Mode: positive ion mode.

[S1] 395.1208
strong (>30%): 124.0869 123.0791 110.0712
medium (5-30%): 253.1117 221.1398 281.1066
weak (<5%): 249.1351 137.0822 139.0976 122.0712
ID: Tentative formulas, best first: C17H23N4O3S2+ (91% of fragment height). If right, neutral C17H22N4O3S2, [M+H]+. If C17H23N4O3S2+: assigned ions: 281.1066 C12H17N4O2S+, 253.1117 C11H17N4OS+, 249.1351 C12H17N4O2+, 124.0869 C6H10N3+, 110.0712 C5H8N3+. Elutes at 351 s.

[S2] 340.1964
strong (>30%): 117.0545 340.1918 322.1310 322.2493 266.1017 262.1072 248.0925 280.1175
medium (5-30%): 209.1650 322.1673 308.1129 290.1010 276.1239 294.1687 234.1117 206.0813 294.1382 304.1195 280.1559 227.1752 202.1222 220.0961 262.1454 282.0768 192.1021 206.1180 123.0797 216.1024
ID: Small ions: 117.0545 C5H9O3+. Elutes at 352 s.

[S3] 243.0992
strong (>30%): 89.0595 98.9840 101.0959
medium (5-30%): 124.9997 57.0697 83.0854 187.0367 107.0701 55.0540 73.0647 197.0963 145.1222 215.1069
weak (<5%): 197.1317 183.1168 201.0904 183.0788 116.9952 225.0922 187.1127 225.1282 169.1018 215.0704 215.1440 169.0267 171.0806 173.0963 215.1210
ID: Tentatively 2-(2-butoxyethoxy)ethyl dihydrogen phosphate, CCCCOCCOCCOP(=O)(O)O (C8H19O6P, [M+H]+). Likely class: Organic phosphoric acids and derivatives. Estimated probability 0.67. Elutes at 341 s.
Assigned peaks: 187.0367 C4H12O6P+ (C4H8 lost); 183.0788 C6H16O4P+ (C2H4O2 lost); 145.1222 C8H17O2+ (H3PO4 lost); 124.9997 C2H6O4P+; 107.0701 C4H11O3+; 101.0959 C6H13O+; 98.9840 H4O4P+; 89.0595 C4H9O2+; 83.0854 C6H11+; 73.0647 C4H9O+; 57.0697 C4H9+; 55.0540 C4H7+
Chance of each structure for C8H19O6P [M+H]+: 2-(2-butoxyethoxy)ethyl dihydrogen phosphate, CCCCOCCOCCOP(=O)(O)O: 67%; not listed: 33%

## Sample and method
Source given for the study: environmental samples
MS platform: Q Exactive
Study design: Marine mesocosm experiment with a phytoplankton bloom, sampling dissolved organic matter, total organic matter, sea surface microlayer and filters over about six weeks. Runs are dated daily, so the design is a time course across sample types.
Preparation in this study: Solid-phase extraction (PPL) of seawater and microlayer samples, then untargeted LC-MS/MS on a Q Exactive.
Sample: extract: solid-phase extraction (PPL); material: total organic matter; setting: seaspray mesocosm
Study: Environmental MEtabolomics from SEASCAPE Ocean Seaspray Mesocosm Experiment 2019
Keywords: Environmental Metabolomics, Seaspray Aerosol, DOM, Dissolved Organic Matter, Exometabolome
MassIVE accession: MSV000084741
